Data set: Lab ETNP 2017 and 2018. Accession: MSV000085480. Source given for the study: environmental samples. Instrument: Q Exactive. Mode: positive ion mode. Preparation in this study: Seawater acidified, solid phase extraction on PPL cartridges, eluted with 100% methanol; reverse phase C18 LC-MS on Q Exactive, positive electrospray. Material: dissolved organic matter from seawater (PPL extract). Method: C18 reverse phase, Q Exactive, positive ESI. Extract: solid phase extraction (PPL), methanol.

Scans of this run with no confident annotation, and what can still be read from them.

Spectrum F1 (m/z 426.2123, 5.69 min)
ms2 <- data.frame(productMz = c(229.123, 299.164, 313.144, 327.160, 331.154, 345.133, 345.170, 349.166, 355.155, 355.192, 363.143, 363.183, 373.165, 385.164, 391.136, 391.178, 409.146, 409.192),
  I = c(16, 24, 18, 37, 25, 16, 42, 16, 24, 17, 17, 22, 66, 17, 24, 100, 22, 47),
  ann = c("C15H17O2+", "C19H23O3+", "C19H21O4+", "C20H23O4+ loss of CH9NO4", "C19H23O5+ loss of C2H9NO3", "C19H21O6+ loss of C2H11NO2", "C20H25O5+ loss of CH7NO3", "C19H25O6+ loss of C2H7NO2", "C21H23O5+ loss of H9NO3", NA, "C19H23O7+ loss of C2H9NO", NA, "C21H25O6+ loss of 2 H2O + NH3", NA, NA, NA, NA, NA))
ID: C21H32NO8+; most likely C21H28O8 as [M+NH4]+. No structure assigned.

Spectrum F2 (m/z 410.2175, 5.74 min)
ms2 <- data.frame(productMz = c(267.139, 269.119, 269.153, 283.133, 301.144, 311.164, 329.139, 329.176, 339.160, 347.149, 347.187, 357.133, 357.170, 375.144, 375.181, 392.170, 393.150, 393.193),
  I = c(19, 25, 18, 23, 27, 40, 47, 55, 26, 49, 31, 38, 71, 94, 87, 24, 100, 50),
  ann = c("C18H19O2+", NA, "C18H21O2+", "C18H19O3+", "C18H21O4+", "C20H23O3+ loss of CH9NO4", "C19H21O5+ loss of C2H11NO2", "C20H25O4+ loss of CH7NO3", "C21H23O4+ loss of H9NO3", "C19H23O6+ loss of C2H9NO", "C20H27O5+ loss of CH5NO2", NA, "C21H25O5+ loss of 2 H2O + NH3", NA, "C21H27O6+ loss of H2O + NH3", NA, NA, NA))
ID: C21H32NO7+; most likely C21H28O7 as [M+NH4]+. No structure assigned.

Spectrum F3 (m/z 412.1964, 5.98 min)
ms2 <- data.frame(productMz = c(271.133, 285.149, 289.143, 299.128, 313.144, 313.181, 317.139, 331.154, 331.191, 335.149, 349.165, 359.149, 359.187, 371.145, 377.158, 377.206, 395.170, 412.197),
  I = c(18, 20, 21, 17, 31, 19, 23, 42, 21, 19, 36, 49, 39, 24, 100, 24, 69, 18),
  ann = c("C17H19O3+", "C18H21O3+", "C17H21O4+", "C18H19O4+", "C19H21O4+ loss of CH9NO4", NA, "C18H21O5+ loss of C2H9NO3", "C19H23O5+ loss of CH7NO3", NA, "C18H23O6+ loss of C2H7NO2", "C19H25O6+ loss of CH5NO2", "C20H23O6+ loss of 2 H2O + NH3", NA, NA, NA, NA, "C20H27O8+ loss of NH3", "C20H30NO8+ (precursor)"))
ID: C20H30NO8+; most likely C20H26O8 as [M+NH4]+. No structure assigned.

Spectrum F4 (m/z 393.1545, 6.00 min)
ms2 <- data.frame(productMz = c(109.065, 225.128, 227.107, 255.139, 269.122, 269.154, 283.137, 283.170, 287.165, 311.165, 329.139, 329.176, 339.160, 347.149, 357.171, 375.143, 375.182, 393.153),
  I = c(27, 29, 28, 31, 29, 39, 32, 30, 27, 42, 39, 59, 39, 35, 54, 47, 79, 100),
  ann = c("C7H9O+", "C16H17O+", "C15H15O2+", "C17H19O2+", NA, "C18H21O2+", NA, NA, "C18H23O3+", NA, "C19H21O5+ loss of CH2O2 + H2O", NA, NA, "C19H23O6+ loss of CH2O2", NA, NA, NA, "C20H25O8+ (precursor)"))
ID: C20H25O8+; most likely C20H24O8 as [M+H]+. No structure assigned.

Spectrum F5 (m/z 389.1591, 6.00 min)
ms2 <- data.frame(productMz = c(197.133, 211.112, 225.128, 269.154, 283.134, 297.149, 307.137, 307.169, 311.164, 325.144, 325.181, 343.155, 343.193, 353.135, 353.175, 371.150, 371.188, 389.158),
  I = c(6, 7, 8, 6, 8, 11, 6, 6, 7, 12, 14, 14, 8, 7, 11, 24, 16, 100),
  ann = c("C15H17+", "C15H15O+", "C16H17O+", "C18H21O2+", "C18H19O3+", "C19H21O3+ loss of C2H4O4", NA, NA, "C20H23O3+ loss of CH2O4", "C20H21O4+ loss of CH2O2 + H2O", NA, "C20H23O5+ loss of CH2O2", NA, NA, NA, "C21H23O6+ loss of H2O", NA, "C21H25O7+ (precursor)"))
ID: Tentative composition C21H25O7+. This scan alone may not settle the call.

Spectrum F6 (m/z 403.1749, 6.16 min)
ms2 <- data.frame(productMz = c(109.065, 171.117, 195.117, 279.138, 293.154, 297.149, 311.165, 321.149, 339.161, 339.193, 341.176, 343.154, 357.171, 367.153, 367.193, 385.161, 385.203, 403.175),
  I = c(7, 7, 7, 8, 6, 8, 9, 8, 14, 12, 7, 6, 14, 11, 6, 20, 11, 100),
  ann = c("C7H9O+", "C13H15+", "C15H15+", "C19H19O2+", "C20H21O2+", "C19H21O3+", "C20H23O3+ loss of C2H4O4", "C21H21O3+ loss of CH6O4", "C21H23O4+ loss of CH2O2 + H2O", NA, "C21H25O4+ loss of CH2O3", "C20H23O5+ loss of C2H4O2", "C21H25O5+ loss of CH2O2", NA, NA, NA, NA, "C22H27O7+ (precursor)"))
ID: Tentative composition C22H27O7+. This scan alone may not settle the call.

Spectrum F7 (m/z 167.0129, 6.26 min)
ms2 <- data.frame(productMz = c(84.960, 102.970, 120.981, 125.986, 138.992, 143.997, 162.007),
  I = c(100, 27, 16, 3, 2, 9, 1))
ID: Likely inorganic or metal-containing ion.

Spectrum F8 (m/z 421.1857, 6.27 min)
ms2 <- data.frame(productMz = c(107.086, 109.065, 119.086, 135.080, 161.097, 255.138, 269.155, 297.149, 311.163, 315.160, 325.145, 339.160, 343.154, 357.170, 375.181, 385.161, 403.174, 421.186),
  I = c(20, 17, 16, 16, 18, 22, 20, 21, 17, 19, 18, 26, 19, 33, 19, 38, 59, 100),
  ann = c("C8H11+", "C7H9O+", "C9H11+", "C9H11O+", "C11H13O+", "C17H19O2+", "C18H21O2+", "C19H21O3+", NA, "C19H23O4+", "C20H21O4+ loss of C2H8O4", "C21H23O4+ loss of CH6O4", "C20H23O5+ loss of C2H6O3", "C21H25O5+ loss of CH2O2 + H2O", "C21H27O6+ loss of CH2O2", NA, "C22H27O7+ loss of H2O", "C22H29O8+ (precursor)"))
ID: C22H29O8+; most likely C22H28O8 as [M+H]+. No structure assigned.
Ranked candidates for C22H28O8 [M+H]+: CC1CC12C(=O)C1=C(C(=O)C2O)C2(C)CCCC(C)(CC(=O)O)C2C(O)C1OC=O: 0.10; something else: 0.90

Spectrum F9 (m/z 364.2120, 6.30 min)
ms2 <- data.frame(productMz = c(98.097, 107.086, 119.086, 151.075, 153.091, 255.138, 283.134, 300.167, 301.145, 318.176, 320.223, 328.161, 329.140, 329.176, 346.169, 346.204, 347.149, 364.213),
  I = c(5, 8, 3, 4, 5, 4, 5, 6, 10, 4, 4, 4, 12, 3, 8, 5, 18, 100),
  ann = c("C6H12N+", "C8H11+", "C9H11+", "C9H11O2+", "C9H13O2+", "C17H19O2+", "C18H19O3+ loss of C2H11NO2", NA, "C18H21O4+ loss of C2H9NO", NA, "C19H30NO3+ loss of CO2", NA, NA, "C20H25O4+ loss of H2O + NH3", NA, NA, NA, "C20H30NO5+ (precursor)"))
ID: Tentative composition C20H30NO5+.

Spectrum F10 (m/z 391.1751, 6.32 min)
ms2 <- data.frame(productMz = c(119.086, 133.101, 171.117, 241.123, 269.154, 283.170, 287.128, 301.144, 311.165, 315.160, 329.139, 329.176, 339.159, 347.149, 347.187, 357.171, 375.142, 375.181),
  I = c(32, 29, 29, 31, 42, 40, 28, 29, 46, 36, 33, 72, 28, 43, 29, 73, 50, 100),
  ann = c("C9H11+", "C10H13+", "C13H15+", "C16H17O2+", "C18H21O2+", "C19H23O2+", "C17H19O4+", "C18H21O4+ loss of C3H6O3", "C20H23O3+ loss of CH4O4", "C19H23O4+ loss of C2H4O3", "C19H21O5+ loss of C2H6O2", "C20H25O4+ loss of CH2O3", NA, "C19H23O6+ loss of C2H4O", "C20H27O5+ loss of CO2", NA, NA, NA))
ID: Tentative composition C21H27O7+.

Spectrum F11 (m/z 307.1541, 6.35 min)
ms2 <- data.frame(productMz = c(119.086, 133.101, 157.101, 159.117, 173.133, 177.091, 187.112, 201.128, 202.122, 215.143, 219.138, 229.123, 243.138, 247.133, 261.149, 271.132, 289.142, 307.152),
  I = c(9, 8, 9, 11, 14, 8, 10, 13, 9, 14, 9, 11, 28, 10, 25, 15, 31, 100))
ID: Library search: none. No confident formula. Neutral losses: CH2O2 to 261.149, C2H4O2 to 247.133, CH2O2 + H2O to 243.138. Fragments with one fitting formula: 173.133 C13H17+, 159.117 C12H15+, 157.101 C12H13+, 133.101 C10H13+, 119.086 C9H11+.

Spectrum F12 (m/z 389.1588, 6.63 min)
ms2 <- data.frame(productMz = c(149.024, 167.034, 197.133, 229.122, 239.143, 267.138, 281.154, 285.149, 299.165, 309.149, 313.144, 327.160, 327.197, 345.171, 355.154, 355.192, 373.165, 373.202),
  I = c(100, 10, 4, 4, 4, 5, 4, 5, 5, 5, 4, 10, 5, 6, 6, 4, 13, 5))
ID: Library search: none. Candidate ion formulas, none certain: C21H25O7+ (88% of fragment height).

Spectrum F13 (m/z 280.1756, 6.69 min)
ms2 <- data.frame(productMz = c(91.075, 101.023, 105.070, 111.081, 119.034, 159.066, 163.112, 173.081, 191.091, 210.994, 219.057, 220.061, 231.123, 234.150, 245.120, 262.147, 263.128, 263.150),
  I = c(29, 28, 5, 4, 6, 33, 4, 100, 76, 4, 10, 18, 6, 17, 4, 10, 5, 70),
  ann = c("C4H11O2+", "C4H5O3+", "C8H9+", NA, "C4H7O4+", NA, NA, NA, "C8H15O5+ loss of C4H11NO", NA, NA, NA, "C11H19O5+ loss of CH7NO", NA, NA, NA, NA, "C12H23O6+ loss of NH3"))
ID: C12H26NO6+; most likely C12H22O6 as [M+NH4]+. No structure assigned.
Ranked candidates for C12H22O6 [M+NH4]+: bis(2-methoxypropyl) butanedioate, COC(C)COC(=O)CCC(=O)OCC(C)OC: 0.15; bis(3-methoxypropyl) butanedioate, COCCCOC(=O)CCC(=O)OCCCOC (in silico): 0.13; bis(2-methoxypropyl) 2-methylpropanedioate, COC(C)COC(=O)C(C)C(=O)OCC(C)OC: 0.03; bis(1-methoxypropan-2-yl) butanedioate, COCC(C)OC(=O)CCC(=O)OC(C)COC (in silico): 0.03; something else: 0.66

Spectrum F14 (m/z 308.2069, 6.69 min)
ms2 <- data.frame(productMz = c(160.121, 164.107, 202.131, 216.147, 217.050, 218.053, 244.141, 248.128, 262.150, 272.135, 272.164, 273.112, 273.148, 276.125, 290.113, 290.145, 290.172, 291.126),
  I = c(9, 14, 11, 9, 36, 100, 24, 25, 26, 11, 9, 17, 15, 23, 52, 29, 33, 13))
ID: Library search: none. No confident formula.

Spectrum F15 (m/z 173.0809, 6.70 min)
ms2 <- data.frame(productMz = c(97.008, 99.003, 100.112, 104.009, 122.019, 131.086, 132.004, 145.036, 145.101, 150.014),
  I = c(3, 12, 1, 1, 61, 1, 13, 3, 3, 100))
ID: Composition C8H13O4+; not identified further. Another ion of the same compound would help confirm this. Much of the strong signal is not assigned to this ion.

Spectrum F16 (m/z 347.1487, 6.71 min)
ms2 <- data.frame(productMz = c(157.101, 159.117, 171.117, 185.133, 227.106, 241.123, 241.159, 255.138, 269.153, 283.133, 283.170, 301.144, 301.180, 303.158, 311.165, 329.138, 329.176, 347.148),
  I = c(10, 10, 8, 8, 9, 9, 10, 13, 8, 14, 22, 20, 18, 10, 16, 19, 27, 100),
  ann = c("C12H13+", "C12H15+", "C13H15+", "C14H17+", "C15H15O2+", "C16H17O2+", "C17H21O+", "C17H19O2+ loss of C2H4O4", "C18H21O2+ loss of CH2O4", "C18H19O3+ loss of CH2O2 + H2O", NA, "C18H21O4+ loss of CH2O2", NA, NA, NA, "C19H21O5+ loss of H2O", NA, "C19H23O6+ (precursor)"))
ID: C19H23O6+; most likely C19H22O6 as [M+H]+. No structure assigned.

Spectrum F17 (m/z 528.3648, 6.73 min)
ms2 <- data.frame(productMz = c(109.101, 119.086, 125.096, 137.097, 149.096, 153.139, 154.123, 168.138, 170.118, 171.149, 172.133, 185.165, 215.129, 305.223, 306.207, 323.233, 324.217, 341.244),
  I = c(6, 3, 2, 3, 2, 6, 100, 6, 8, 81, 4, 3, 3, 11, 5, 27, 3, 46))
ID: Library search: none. Candidate ion formulas, none certain: C27H50N3O7+ (100% of fragment height). Fragments with one fitting formula: 171.149 C9H19N2O+, 170.118 C9H16NO2+, 168.138 C10H18NO+, 154.123 C9H16NO+, 153.139 C9H17N2+, 109.101 C8H13+.

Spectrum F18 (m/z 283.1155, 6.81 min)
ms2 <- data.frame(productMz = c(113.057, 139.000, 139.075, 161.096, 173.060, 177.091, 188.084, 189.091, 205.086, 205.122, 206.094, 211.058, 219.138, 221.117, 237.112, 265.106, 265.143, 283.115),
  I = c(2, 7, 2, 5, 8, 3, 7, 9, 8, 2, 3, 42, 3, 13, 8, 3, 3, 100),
  ann = c("C4H10NaO2+", "C4H4NaO4+", "C8H11O2+", "C11H13O+", "C11H9O2+", "C11H13O2+", "C12H12O2+•", "C12H13O2+ loss of H7NaO4", "C12H13O3+ loss of H7NaO3", NA, NA, "C8H12NaO5+ loss of C4H8O", NA, NA, NA, "C12H18NaO5+ loss of H2O", NA, "C12H20NaO6+ (precursor)"))
ID: Tentative composition C12H20NaO6+.

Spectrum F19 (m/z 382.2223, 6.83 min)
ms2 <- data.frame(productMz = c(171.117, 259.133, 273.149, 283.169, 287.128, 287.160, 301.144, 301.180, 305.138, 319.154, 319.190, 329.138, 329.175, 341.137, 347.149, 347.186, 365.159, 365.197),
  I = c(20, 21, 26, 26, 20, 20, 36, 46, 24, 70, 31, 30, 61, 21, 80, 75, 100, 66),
  ann = c("C13H15+", NA, "C17H21O3+", "C19H23O2+ loss of CH9NO4", "C17H19O4+ loss of C3H13NO2", NA, "C18H21O4+ loss of C2H11NO2", "C19H25O3+ loss of CH7NO3", "C17H21O5+ loss of C3H11NO", "C18H23O5+ loss of C2H9NO", "C19H27O4+ loss of CH5NO2", NA, "C20H25O4+ loss of 2 H2O + NH3", NA, NA, "C20H27O5+ loss of H2O + NH3", NA, "C20H29O6+ loss of NH3"))
ID: C20H32NO6+; most likely C20H28O6 as [M+NH4]+. No structure assigned.

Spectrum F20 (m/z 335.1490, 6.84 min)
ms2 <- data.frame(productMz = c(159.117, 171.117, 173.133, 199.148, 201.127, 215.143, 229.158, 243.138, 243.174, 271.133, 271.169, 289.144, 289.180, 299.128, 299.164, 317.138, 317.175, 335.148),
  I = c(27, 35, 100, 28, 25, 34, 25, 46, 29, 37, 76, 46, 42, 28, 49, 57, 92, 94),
  ann = c("C12H15+", "C13H15+", "C13H17+", "C15H19+", "C14H17O+", "C15H19O+", "C16H21O+", "C16H19O2+ loss of C2H4O4", NA, "C17H19O3+ loss of CH2O2 + H2O", NA, "C17H21O4+ loss of CH2O2", NA, "C18H19O4+ loss of 2 H2O", NA, "C18H21O5+ loss of H2O", NA, "C18H23O6+ (precursor)"))
ID: C18H23O6+; most likely C18H22O6 as [M+H]+. No structure assigned.

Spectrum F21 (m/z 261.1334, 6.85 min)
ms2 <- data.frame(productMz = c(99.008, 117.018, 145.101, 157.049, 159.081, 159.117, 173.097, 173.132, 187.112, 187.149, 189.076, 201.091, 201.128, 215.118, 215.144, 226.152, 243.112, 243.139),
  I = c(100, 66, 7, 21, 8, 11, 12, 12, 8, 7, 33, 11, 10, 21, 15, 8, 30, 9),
  ann = c("C4H3O3+", "C4H5O4+", "C11H13+", "C7H9O4+", "C11H11O+", NA, NA, NA, NA, NA, "C8H13O5+ loss of C4H8O", NA, NA, NA, NA, NA, NA, NA))
ID: C12H21O6+; most likely C12H20O6 as [M+H]+. No structure assigned. This scan alone may not settle the call.

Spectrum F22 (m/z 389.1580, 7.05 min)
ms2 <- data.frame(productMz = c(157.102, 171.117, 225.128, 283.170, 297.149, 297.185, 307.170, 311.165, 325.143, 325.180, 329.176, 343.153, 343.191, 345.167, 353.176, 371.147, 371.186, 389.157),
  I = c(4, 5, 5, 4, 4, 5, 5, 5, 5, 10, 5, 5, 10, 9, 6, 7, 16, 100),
  ann = c("C12H13+", "C13H15+", "C16H17O+", NA, "C19H21O3+ loss of H5NaO4", NA, NA, NA, NA, NA, NA, "C18H24NaO5+ loss of CH2O2", NA, "C18H26NaO5+ loss of CO2", NA, "C19H24NaO6+ loss of H2O", NA, "C19H26NaO7+ (precursor)"))
ID: Tentative composition C19H26NaO7+.

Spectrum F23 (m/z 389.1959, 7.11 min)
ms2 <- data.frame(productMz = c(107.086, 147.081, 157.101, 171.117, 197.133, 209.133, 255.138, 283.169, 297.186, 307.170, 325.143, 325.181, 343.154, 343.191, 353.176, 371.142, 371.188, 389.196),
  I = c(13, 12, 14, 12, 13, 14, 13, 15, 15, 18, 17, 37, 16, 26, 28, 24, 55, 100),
  ann = c("C8H11+", "C10H11O+", "C12H13+", "C13H15+", "C15H17+", "C16H17+", "C17H19O2+", "C19H23O2+", "C20H25O2+ loss of C2H4O4", "C21H23O2+ loss of CH6O4", "C20H21O4+ loss of C2H8O2", "C21H25O3+ loss of CH2O2 + H2O", "C20H23O5+ loss of C2H6O", "C21H27O4+ loss of CH2O2", "C22H25O4+ loss of 2 H2O", NA, NA, "C22H29O6+ (precursor)"))
ID: Composition C22H29O6+; not identified further.

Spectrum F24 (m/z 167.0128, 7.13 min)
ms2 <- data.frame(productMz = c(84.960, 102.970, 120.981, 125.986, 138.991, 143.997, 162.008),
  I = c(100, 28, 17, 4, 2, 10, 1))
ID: Likely inorganic or metal-containing ion.

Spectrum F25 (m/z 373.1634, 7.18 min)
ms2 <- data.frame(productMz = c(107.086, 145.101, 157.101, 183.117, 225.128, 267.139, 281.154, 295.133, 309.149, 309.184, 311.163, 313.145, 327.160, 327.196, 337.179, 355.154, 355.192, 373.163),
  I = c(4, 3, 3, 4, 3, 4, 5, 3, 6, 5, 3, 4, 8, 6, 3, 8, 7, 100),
  ann = c("C8H11+", "C11H13+", "C12H13+", "C14H15+", "C16H17O+", "C18H19O2+", "C19H21O2+ loss of C2H4O4", "C19H19O3+ loss of C2H6O3", "C20H21O3+ loss of CH2O2 + H2O", NA, "C20H23O3+ loss of CH2O3", "C19H21O4+ loss of C2H4O2", "C20H23O4+ loss of CH2O2", NA, NA, "C21H23O5+ loss of H2O", NA, "C21H25O6+ (precursor)"))
ID: Tentative composition C21H25O6+. Possibly formed in the source.
